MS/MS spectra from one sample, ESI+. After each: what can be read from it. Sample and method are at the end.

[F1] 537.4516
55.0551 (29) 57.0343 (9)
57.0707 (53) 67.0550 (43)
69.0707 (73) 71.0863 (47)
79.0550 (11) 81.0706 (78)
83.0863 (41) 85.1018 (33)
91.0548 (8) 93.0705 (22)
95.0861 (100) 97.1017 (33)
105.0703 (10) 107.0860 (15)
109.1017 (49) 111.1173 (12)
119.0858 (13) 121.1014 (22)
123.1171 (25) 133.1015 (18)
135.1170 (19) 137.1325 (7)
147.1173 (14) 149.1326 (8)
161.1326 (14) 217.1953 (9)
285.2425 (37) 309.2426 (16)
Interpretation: Likely formula C33H60O5 ([M+H]+, ion C33H61O5+).
Peak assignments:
- m/z 217.1953 C16H25+
- m/z 161.1326 C12H17+
- m/z 149.1326 C11H17+
- m/z 147.1173 C11H15+
- m/z 137.1325 C10H17+
- m/z 133.1015 C10H13+
- m/z 119.0858 C9H11+
- m/z 111.1173 C8H15+
- m/z 109.1017 C8H13+
- m/z 107.0860 C8H11+
- m/z 105.0703 C8H9+
- m/z 97.1017 C7H13+
- m/z 95.0861 C7H11+
- m/z 93.0705 C7H9+
- m/z 91.0548 C7H7+
- m/z 85.1018 C6H13+
- m/z 83.0863 C6H11+
- m/z 81.0706 C6H9+
- m/z 79.0550 C6H7+
- m/z 71.0863 C5H11+
- m/z 69.0707 C5H9+
- m/z 67.0550 C5H7+
- m/z 57.0707 C4H9+
- m/z 57.0343 C3H5O+
- m/z 55.0551 C4H7+

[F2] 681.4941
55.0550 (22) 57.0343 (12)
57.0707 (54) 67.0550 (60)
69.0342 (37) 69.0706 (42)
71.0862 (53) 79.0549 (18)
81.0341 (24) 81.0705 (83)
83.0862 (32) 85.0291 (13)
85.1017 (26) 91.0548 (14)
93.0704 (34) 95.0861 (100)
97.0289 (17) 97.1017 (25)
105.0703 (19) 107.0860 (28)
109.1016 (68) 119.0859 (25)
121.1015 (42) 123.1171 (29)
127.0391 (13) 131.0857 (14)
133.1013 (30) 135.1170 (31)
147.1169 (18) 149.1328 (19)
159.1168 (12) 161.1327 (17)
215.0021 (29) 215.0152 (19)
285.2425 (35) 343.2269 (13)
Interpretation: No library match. Formula: undetermined. Small ions: 119.0859 C9H11+, 109.1016 C8H13+, 107.0860 C8H11+, 105.0703 C8H9+, 97.1017 C7H13+, 97.0289 C5H5O2+, 95.0861 C7H11+, 93.0704 C7H9+, 91.0548 C7H7+, 85.1017 C6H13+, 85.0291 C4H5O2+, 83.0862 C6H11+, 81.0705 C6H9+, 81.0341 C5H5O+, 79.0549 C6H7+, 71.0862 C5H11+, 69.0706 C5H9+, 69.0342 C4H5O+, 67.0550 C5H7+, 57.0707 C4H9+, 57.0343 C3H5O+, 55.0550 C4H7+.

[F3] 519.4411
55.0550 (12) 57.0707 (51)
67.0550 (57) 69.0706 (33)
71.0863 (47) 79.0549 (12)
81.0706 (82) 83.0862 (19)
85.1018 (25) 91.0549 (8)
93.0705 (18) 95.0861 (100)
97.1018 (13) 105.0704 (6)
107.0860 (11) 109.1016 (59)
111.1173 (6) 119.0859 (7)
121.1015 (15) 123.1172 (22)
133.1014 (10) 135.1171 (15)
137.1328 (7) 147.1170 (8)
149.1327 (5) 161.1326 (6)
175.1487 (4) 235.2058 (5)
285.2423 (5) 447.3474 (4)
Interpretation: Tentative composition C33H59O4+.
Peak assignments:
- m/z 175.1487 C13H19+
- m/z 161.1326 C12H17+
- m/z 149.1327 C11H17+
- m/z 147.1170 C11H15+
- m/z 137.1328 C10H17+
- m/z 133.1014 C10H13+
- m/z 119.0859 C9H11+
- m/z 111.1173 C8H15+
- m/z 109.1016 C8H13+
- m/z 107.0860 C8H11+
- m/z 105.0704 C8H9+
- m/z 97.1018 C7H13+
- m/z 95.0861 C7H11+
- m/z 93.0705 C7H9+
- m/z 91.0549 C7H7+
- m/z 85.1018 C6H13+
- m/z 83.0862 C6H11+
- m/z 81.0706 C6H9+
- m/z 79.0549 C6H7+
- m/z 71.0863 C5H11+
- m/z 69.0706 C5H9+
- m/z 67.0550 C5H7+
- m/z 57.0707 C4H9+
- m/z 55.0550 C4H7+

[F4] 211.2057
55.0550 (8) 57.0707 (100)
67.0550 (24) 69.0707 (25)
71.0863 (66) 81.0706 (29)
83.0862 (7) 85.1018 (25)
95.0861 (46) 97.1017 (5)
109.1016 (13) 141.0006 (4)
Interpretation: [M+H-H2O]+ of C14H28O2; a weak lead is Myristic acid, CCCCCCCCCCCCCC(=O)O or something close to it.
Peak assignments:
- m/z 109.1016 C8H13+
- m/z 97.1017 C7H13+
- m/z 95.0861 C7H11+
- m/z 85.1018 C6H13+
- m/z 83.0862 C6H11+
- m/z 81.0706 C6H9+
- m/z 71.0863 C5H11+
- m/z 69.0707 C5H9+
- m/z 67.0550 C5H7+
- m/z 57.0707 C4H9+
- m/z 55.0550 C4H7+
Candidates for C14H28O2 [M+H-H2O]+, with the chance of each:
- 0.67 Myristic acid, CCCCCCCCCCCCCC(=O)O
- 0.08 2-hydroxytetradecan-5-one, CCCCCCCCCC(=O)CCC(C)O
- 0.05 1-hydroxytetradecan-4-one, CCCCCCCCCCC(=O)CCCO
- 0.20 not listed

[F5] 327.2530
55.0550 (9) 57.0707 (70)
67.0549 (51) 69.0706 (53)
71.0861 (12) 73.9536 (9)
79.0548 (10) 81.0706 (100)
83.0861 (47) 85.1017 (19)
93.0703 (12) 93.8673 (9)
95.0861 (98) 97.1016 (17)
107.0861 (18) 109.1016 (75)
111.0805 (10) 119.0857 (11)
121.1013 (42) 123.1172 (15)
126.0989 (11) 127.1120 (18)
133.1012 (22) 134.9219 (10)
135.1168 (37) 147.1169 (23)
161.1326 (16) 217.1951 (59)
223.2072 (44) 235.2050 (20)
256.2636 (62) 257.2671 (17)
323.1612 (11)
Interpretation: A weak lead: MG 16:1;O, C19H36O5, [M+H-H2O]+.
Peak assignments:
- m/z 223.2072 C15H27O+
- m/z 161.1326 C12H17+
- m/z 147.1169 C11H15+
- m/z 133.1012 C10H13+
- m/z 127.1120 C8H15O+
- m/z 119.0857 C9H11+
- m/z 111.0805 C7H11O+
- m/z 109.1016 C8H13+
- m/z 107.0861 C8H11+
- m/z 97.1016 C7H13+
- m/z 95.0861 C7H11+
- m/z 93.0703 C7H9+
- m/z 85.1017 C6H13+
- m/z 83.0861 C6H11+
- m/z 81.0706 C6H9+
- m/z 79.0548 C6H7+
- m/z 71.0861 C5H11+
- m/z 69.0706 C5H9+
- m/z 67.0549 C5H7+
- m/z 57.0707 C4H9+
- m/z 55.0550 C4H7+

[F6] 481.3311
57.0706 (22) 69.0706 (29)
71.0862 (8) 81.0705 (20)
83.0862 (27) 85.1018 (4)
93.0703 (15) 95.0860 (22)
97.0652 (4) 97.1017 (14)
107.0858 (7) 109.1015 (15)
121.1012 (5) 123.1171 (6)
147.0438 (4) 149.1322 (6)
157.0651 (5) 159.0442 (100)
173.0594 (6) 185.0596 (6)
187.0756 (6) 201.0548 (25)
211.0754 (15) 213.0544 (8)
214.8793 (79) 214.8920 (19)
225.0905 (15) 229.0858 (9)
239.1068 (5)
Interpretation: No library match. Formula: undetermined. Small ions: 109.1015 C8H13+, 107.0858 C8H11+, 97.1017 C7H13+, 95.0860 C7H11+, 93.0703 C7H9+, 83.0862 C6H11+, 81.0705 C6H9+, 71.0862 C5H11+, 69.0706 C5H9+, 57.0706 C4H9+.

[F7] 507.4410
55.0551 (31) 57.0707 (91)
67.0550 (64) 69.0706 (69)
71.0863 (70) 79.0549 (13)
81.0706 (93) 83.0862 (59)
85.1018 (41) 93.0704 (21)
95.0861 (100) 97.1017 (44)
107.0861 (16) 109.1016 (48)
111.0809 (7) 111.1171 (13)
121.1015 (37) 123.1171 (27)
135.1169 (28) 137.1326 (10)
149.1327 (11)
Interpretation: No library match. Candidate ion formulas, none certain: C32H59O4+, score 0.85. The first would be C32H58O4 as [M+H]+. Assuming C32H59O4+: fragment formulas: 149.1327 C11H17+, 137.1326 C10H17+, 111.1171 C8H15+, 111.0809 C7H11O+, 109.1016 C8H13+, 107.0861 C8H11+, 97.1017 C7H13+, 95.0861 C7H11+, 93.0704 C7H9+, 85.1018 C6H13+, 83.0862 C6H11+, 81.0706 C6H9+, 79.0549 C6H7+, 71.0863 C5H11+, 69.0706 C5H9+, 67.0550 C5H7+, 57.0707 C4H9+, 55.0551 C4H7+.

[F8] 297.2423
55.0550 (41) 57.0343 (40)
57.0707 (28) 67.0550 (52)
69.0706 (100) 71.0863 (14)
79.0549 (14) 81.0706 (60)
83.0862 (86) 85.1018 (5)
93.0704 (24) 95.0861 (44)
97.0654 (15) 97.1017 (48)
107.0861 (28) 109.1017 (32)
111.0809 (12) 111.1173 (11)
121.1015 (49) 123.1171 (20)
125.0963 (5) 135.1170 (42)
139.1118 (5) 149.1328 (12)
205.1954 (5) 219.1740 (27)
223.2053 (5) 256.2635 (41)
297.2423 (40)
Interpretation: Tentative composition C18H33O3+. The call may need more than this one scan.
Peak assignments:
- m/z 297.2423 precursor
- m/z 205.1954 C15H25+
- m/z 149.1328 C11H17+
- m/z 139.1118 C9H15O+
- m/z 125.0963 C8H13O+
- m/z 111.1173 C8H15+
- m/z 111.0809 C7H11O+
- m/z 109.1017 C8H13+
- m/z 107.0861 C8H11+
- m/z 97.1017 C7H13+
- m/z 97.0654 C6H9O+
- m/z 95.0861 C7H11+
- m/z 93.0704 C7H9+
- m/z 85.1018 C6H13+
- m/z 83.0862 C6H11+
- m/z 81.0706 C6H9+
- m/z 79.0549 C6H7+
- m/z 71.0863 C5H11+
- m/z 69.0706 C5H9+
- m/z 67.0550 C5H7+
- m/z 57.0707 C4H9+
- m/z 57.0343 C3H5O+
- m/z 55.0550 C4H7+

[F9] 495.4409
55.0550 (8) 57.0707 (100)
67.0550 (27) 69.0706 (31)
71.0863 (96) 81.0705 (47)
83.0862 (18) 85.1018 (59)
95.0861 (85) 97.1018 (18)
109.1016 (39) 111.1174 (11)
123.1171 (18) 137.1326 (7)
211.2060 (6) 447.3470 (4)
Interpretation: Tentative composition C31H59O4+.
Peak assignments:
- m/z 211.2060 C14H27O+
- m/z 137.1326 C10H17+
- m/z 111.1174 C8H15+
- m/z 109.1016 C8H13+
- m/z 97.1018 C7H13+
- m/z 95.0861 C7H11+
- m/z 85.1018 C6H13+
- m/z 83.0862 C6H11+
- m/z 81.0705 C6H9+
- m/z 71.0863 C5H11+
- m/z 69.0706 C5H9+
- m/z 67.0550 C5H7+
- m/z 57.0707 C4H9+
- m/z 55.0550 C4H7+

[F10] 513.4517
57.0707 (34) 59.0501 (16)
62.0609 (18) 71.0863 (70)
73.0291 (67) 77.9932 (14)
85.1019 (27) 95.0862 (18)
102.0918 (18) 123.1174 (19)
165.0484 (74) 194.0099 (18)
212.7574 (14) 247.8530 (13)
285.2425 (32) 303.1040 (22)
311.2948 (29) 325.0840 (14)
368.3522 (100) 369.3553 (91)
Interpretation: Tentative composition C31H61O5+.

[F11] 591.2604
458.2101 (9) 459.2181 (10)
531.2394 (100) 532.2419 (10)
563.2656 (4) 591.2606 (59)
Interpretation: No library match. Candidate ion formulas, none certain: C34H39O9+, score 0.62. Assuming C34H39O9+: main product ions: 563.2656 C33H39O8+, 531.2394 C32H35O7+, 459.2181 C29H31O5+.

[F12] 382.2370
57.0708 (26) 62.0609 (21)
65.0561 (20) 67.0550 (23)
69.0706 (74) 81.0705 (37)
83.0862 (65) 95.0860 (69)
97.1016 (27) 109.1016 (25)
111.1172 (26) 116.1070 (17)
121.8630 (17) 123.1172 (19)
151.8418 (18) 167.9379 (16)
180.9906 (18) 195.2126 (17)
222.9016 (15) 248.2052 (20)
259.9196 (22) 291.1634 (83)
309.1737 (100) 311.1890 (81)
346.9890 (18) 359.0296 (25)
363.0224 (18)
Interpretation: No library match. Candidate ion formulas, none certain: C24H32NO3+, score 0.64. The first would be C24H31NO3 as [M+H]+. Assuming C24H32NO3+: fragment formulas: 195.2126 C14H27+, 116.1070 C6H14NO+, 111.1172 C8H15+, 109.1016 C8H13+, 97.1016 C7H13+, 95.0860 C7H11+, 83.0862 C6H11+, 81.0705 C6H9+, 69.0706 C5H9+, 67.0550 C5H7+, 62.0609 C2H8NO+, 57.0708 C4H9+.

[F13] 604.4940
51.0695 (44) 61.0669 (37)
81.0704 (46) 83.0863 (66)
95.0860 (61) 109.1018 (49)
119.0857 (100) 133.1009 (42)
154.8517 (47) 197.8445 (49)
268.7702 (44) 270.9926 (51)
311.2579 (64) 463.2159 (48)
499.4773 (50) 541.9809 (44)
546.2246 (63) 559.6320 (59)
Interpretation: Tentative composition C37H66NO5+. Some main peaks are unassigned, so the spectrum may be mixed.

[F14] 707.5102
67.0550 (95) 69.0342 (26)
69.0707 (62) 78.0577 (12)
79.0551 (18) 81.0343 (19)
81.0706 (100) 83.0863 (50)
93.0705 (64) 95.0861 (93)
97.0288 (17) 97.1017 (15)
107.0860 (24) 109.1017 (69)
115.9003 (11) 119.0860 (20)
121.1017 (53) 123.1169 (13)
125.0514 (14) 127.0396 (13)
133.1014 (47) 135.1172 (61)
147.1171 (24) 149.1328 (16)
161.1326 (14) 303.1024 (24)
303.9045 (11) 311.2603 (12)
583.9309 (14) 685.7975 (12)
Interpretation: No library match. Formula: undetermined. Small ions: 127.0396 C6H7O3+, 119.0860 C9H11+, 109.1017 C8H13+, 107.0860 C8H11+, 97.1017 C7H13+, 97.0288 C5H5O2+, 95.0861 C7H11+, 93.0705 C7H9+, 83.0863 C6H11+, 81.0706 C6H9+, 81.0343 C5H5O+, 79.0551 C6H7+, 69.0707 C5H9+, 69.0342 C4H5O+, 67.0550 C5H7+.

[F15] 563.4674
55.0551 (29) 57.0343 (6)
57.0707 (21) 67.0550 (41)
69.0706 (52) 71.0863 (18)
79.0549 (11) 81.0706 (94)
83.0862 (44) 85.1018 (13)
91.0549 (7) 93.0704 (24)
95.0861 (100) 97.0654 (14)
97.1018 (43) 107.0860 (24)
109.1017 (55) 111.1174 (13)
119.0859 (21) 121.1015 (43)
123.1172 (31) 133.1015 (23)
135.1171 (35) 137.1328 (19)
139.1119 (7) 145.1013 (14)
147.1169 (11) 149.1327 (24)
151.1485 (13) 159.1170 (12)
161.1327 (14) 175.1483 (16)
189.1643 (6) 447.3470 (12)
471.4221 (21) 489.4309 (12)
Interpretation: Tentative composition C35H63O5+.
Peak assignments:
- m/z 471.4221 C32H55O2+
- m/z 189.1643 C14H21+
- m/z 175.1483 C13H19+
- m/z 161.1327 C12H17+
- m/z 159.1170 C12H15+
- m/z 151.1485 C11H19+
- m/z 149.1327 C11H17+
- m/z 147.1169 C11H15+
- m/z 145.1013 C11H13+
- m/z 139.1119 C9H15O+
- m/z 137.1328 C10H17+
- m/z 133.1015 C10H13+
- m/z 119.0859 C9H11+
- m/z 111.1174 C8H15+
- m/z 109.1017 C8H13+
- m/z 107.0860 C8H11+
- m/z 97.1018 C7H13+
- m/z 97.0654 C6H9O+
- m/z 95.0861 C7H11+
- m/z 93.0704 C7H9+
- m/z 91.0549 C7H7+
- m/z 85.1018 C6H13+
- m/z 83.0862 C6H11+
- m/z 81.0706 C6H9+
- m/z 79.0549 C6H7+
- m/z 71.0863 C5H11+
- m/z 69.0706 C5H9+
- m/z 67.0550 C5H7+
- m/z 57.0707 C4H9+
- m/z 57.0343 C3H5O+
- m/z 55.0551 C4H7+

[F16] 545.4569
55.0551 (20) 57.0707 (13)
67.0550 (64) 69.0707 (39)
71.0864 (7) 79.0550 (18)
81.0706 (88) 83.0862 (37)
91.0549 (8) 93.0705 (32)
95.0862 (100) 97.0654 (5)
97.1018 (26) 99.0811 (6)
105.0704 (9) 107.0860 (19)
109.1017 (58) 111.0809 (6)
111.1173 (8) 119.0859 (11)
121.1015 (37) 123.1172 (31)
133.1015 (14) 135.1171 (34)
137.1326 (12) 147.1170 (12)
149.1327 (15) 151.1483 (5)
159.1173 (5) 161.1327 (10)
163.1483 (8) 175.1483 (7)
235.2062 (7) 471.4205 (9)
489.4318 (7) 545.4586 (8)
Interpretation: Tentative composition C35H61O4+.
Peak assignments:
- m/z 545.4586 precursor
- m/z 489.4318 C32H57O3+
- m/z 235.2062 C16H27O+
- m/z 175.1483 C13H19+
- m/z 163.1483 C12H19+
- m/z 161.1327 C12H17+
- m/z 159.1173 C12H15+
- m/z 151.1483 C11H19+
- m/z 149.1327 C11H17+
- m/z 147.1170 C11H15+
- m/z 137.1326 C10H17+
- m/z 133.1015 C10H13+
- m/z 119.0859 C9H11+
- m/z 111.1173 C8H15+
- m/z 111.0809 C7H11O+
- m/z 109.1017 C8H13+
- m/z 107.0860 C8H11+
- m/z 105.0704 C8H9+
- m/z 99.0811 C6H11O+
- m/z 97.1018 C7H13+
- m/z 97.0654 C6H9O+
- m/z 95.0862 C7H11+
- m/z 93.0705 C7H9+
- m/z 91.0549 C7H7+
- m/z 83.0862 C6H11+
- m/z 81.0706 C6H9+
- m/z 79.0550 C6H7+
- m/z 71.0864 C5H11+
- m/z 69.0707 C5H9+
- m/z 67.0550 C5H7+
- m/z 57.0707 C4H9+
- m/z 55.0551 C4H7+
